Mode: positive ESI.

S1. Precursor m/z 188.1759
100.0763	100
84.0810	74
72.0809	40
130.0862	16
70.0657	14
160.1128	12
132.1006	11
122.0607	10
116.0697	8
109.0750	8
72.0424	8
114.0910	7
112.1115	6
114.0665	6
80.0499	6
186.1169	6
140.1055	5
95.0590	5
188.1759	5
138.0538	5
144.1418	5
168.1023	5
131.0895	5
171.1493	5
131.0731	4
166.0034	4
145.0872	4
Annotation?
Tentatively N1-Acetylspermidine, CC(=O)NCCCNCCCCN or a related isomer (C9H21N3O, [M+H]+). (p = 0.58). tR 0.2 min.
Ranked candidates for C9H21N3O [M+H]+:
  N1-Acetylspermidine, CC(=O)NCCCNCCCCN, p=11%
  other, p=89%
Assigned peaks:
  70.0657 C4H8N+
  72.0809 C4H10N+
  80.0499 C5H6N+
  84.0810 C5H10N+
  100.0763 C5H10NO+ (loss of C4H12N2)
  112.1115 C7H14N+ (loss of C2H8N2O)
  114.0910 C6H12NO+ (loss of C3H10N2)
  171.1493 C9H19N2O+ (loss of NH3)
  188.1759 precursor

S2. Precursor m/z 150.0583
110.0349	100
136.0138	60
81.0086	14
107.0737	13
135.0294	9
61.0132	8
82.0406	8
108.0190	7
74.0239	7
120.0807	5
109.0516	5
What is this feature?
Tentative composition C5H12NO2S+. Some main peaks are unassigned, so the spectrum may be mixed. tR 0.3 min.

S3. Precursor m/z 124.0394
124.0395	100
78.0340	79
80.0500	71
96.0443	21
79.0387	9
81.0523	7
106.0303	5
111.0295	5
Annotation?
Likely nicotinic acid, O=C(O)c1cccnc1 (C6H5NO2, [M+H]+). Likely class: Pyridines and derivatives. (p = 0.89). tR 0.3 min.
Ranked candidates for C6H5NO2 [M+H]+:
  nicotinic acid, O=C(O)c1cccnc1, p=89%
  other, p=11%
Assigned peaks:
  78.0340 C5H4N+ (loss of CH2O2)
  80.0500 C5H6N+ (loss of CO2)
  96.0443 C5H6NO+ (loss of CO)
  124.0395 precursor

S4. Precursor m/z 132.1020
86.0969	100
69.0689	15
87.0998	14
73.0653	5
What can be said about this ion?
Likely Isoleucine, CCC(C)C(N)C(=O)O or a close isomer (C6H13NO2, [M+H]+). Likely class: Carboxylic acids and derivatives. (p = 0.82). tR 0.4 min.
Ranked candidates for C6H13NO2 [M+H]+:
  Isoleucine, CCC(C)C(N)C(=O)O, p=82%
  other, p=18%
Assigned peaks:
  73.0653 C4H9O+ (loss of C2H5NO)
  86.0969 C5H12N+ (loss of CH2O2)

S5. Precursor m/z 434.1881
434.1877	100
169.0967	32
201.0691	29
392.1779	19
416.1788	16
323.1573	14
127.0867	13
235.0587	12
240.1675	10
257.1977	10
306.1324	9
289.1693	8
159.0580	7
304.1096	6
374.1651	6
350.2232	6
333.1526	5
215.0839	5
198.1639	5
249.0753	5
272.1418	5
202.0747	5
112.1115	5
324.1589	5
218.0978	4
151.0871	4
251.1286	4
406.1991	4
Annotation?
Likely formula C17H31N5O4S2 ([M+H]+, ion C17H32N5O4S2+). A better scan would help confirm this. (p = 0.79). tR 0.4 min.
Assigned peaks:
  112.1115 C7H14N+
  127.0867 C6H11N2O+
  151.0871 C8H11N2O+
  159.0580 C6H11N2OS+
  169.0967 C8H13N2O2+
  215.0839 C7H13N5OS+•
  240.1675 C7H22N5O4+
  257.1977 C12H25N4O2+
  272.1418 C12H22N3O2S+
  289.1693 C12H25N4O2S+
  304.1096 C7H22N5O4S2+
  323.1573 C12H27N4O2S2+
  392.1779 C15H30N5O3S2+ (loss of C2H2O)
  416.1788 C17H30N5O3S2+ (loss of H2O)
  434.1877 precursor

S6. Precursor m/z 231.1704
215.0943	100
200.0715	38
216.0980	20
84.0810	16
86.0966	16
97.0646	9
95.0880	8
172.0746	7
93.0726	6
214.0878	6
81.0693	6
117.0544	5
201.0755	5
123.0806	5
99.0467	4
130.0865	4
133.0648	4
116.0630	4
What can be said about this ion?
The ion is C11H23N2O3+. A better scan would help confirm this. Some main peaks are unassigned, so the spectrum may be mixed. tR 0.7 min.

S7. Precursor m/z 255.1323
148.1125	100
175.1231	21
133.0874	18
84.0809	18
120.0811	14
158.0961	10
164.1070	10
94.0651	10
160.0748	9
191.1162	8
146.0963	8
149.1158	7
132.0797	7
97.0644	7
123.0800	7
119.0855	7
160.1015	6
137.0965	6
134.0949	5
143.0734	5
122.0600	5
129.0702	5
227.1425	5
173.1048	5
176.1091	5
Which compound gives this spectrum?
Likely formula C12H18N2O4 ([M+H]+, ion C12H19N2O4+). (p = 0.87). tR 0.7 min.
Ranked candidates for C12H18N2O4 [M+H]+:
  pyrraline, NC(CCCCn1c(C=O)ccc1CO)C(=O)O, p=30%
  other, p=70%
Assigned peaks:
  84.0809 C5H10N+
  94.0651 C6H8N+
  97.0644 C6H9O+
  119.0855 C9H11+
  120.0811 C8H10N+
  122.0600 C7H8NO+
  129.0702 C10H9+
  137.0965 C9H13O+
  146.0963 C10H12N+
  148.1125 C10H14N+
  158.0961 C11H12N+ (loss of CH7NO4)
  164.1070 C10H14NO+ (loss of C2H5NO3)
  175.1231 C11H15N2+ (loss of CH4O4)

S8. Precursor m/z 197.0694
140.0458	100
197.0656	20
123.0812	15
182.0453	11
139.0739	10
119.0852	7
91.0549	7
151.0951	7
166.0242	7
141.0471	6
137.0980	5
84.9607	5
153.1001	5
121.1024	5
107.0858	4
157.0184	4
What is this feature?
Low-mass fragments fit 119.0852 C9H11+, 91.0549 C7H7+. No formula scored well. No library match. tR 0.9 min.

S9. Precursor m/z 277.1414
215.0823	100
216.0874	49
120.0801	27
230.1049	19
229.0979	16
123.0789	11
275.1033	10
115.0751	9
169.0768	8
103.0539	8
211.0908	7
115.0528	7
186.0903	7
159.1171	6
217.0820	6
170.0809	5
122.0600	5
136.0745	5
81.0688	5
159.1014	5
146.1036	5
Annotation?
Low-mass fragments fit 120.0801 C8H10N+, 103.0539 C8H7+. Possible markers: 120.0801 (phenylalanine immonium). No formula scored well. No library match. tR 3.2 min.

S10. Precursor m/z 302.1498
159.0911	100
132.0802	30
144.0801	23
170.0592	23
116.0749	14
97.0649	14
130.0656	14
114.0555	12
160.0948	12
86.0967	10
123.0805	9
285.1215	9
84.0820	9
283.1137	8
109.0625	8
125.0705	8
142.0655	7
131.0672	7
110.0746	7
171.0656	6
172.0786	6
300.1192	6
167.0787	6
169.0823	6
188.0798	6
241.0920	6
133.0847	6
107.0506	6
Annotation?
Likely trp-pro, NC(Cc1c[nH]c2ccccc12)C(=O)N1CCCC1C(=O)O or a close isomer (C16H19N3O3, [M+H]+). Likely class: Carboxylic acids and derivatives. (p = 0.81). tR 3.3 min.
Ranked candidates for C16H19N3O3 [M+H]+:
  trp-pro, NC(Cc1c[nH]c2ccccc12)C(=O)N1CCCC1C(=O)O, p=81%
  other, p=19%
Assigned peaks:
  86.0967 C5H12N+
  97.0649 C6H9O+
  114.0555 C5H8NO2+
  125.0705 C6H9N2O+
  130.0656 C9H8N+
  132.0802 C9H10N+
  142.0655 C10H8N+
  144.0801 C10H10N+
  159.0911 C10H11N2+

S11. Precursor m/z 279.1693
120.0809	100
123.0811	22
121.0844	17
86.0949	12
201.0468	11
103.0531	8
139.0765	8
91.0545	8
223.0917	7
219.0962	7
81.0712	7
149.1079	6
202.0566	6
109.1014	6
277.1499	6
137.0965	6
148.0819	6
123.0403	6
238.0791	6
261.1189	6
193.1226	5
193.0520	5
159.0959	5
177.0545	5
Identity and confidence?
Tentatively 2-[[(2S)-2-amino-3-phenylpropanoyl]amino]hexanoic acid, CCCCC(NC(=O)C(N)Cc1ccccc1)C(=O)O or a related isomer (C15H22N2O3, [M+H]+). Likely class: Carboxylic acids and derivatives. A better scan would help confirm this. (p = 0.52). tR 3.5 min.
Assigned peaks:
  91.0545 C7H7+
  109.1014 C8H13+
  120.0809 C8H10N+
  137.0965 C9H13O+
  139.0765 C8H11O2+
  149.1079 C9H13N2+
  177.0545 C10H9O3+
  193.1226 C12H17O2+ (loss of C3H6N2O)

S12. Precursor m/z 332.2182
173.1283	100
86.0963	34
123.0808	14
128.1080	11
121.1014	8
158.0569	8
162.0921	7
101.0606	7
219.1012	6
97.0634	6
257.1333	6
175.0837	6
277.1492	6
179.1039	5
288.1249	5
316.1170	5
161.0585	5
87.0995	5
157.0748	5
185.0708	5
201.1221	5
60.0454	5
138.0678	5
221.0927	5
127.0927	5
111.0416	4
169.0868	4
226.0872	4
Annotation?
Tentatively Ser-Ile-Leu, CCC(C)C(NC(=O)C(N)CO)C(=O)NC(CC(C)C)C(=O)O or a related isomer (C15H29N3O5, [M+H]+). Likely class: Carboxylic acids and derivatives. A better scan would help confirm this. (p = 0.51). tR 3.6 min.
Assigned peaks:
  60.0454 C2H6NO+
  86.0963 C5H12N+
  101.0606 C5H9O2+
  121.1014 C9H13+
  128.1080 C7H14NO+
  158.0569 C5H8N3O3+
  162.0921 C10H12NO+
  169.0868 C9H13O3+
  173.1283 C8H17N2O2+

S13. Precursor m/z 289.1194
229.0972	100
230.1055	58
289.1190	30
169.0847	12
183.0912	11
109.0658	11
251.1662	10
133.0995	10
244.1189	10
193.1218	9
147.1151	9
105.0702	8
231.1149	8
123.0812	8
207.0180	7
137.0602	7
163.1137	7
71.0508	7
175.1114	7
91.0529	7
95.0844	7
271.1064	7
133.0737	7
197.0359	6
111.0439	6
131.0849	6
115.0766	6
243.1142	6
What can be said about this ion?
Likely formula C15H16N2O4 ([M+H]+, ion C15H17N2O4+). A better scan would help confirm this. (p = 0.72). tR 3.6 min.
Assigned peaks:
  105.0702 C8H9+
  109.0658 C7H9O+
  111.0439 C6H7O2+
  131.0849 C10H11+
  175.1114 C12H15O+
  183.0912 C12H11N2+
  193.1218 C12H17O2+ (loss of C3N2O2)
  229.0972 C13H13N2O2+ (loss of C2H4O2)
  230.1055 C13H14N2O2+•
  243.1142 C14H15N2O2+ (loss of CH2O2)
  289.1190 precursor

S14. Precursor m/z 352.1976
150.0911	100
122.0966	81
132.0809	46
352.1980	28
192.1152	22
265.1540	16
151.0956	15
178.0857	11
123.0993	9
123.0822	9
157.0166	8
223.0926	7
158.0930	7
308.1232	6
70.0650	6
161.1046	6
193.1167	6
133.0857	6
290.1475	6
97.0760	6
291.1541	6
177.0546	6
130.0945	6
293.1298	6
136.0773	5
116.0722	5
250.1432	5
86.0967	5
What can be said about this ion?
Low-mass fragments fit 132.0809 C9H10N+, 122.0966 C8H12N+, 97.0760 C5H9N2+, 86.0967 C5H12N+, 70.0650 C4H8N+. Candidate ion formulas, none certain: C16H26N5O4+ 0.16; C15H30NO8+ 0.08. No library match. tR 3.6 min.

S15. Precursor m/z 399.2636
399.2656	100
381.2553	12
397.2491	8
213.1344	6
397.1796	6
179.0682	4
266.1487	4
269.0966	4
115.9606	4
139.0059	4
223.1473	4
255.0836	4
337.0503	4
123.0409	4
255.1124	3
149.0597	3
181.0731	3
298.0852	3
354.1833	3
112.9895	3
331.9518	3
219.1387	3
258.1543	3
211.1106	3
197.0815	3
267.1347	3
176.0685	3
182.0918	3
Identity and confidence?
Tentative composition C24H35N2O3+. tR 3.6 min.

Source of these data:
Study organism: Homo sapiens
Instrument: maXis
Study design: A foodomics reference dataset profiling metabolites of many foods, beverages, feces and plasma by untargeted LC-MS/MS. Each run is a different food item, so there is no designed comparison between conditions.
Extract: ethanol
Method: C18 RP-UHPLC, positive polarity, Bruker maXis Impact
Project: CIAO C18-LC-MS/MS Positive Polarity
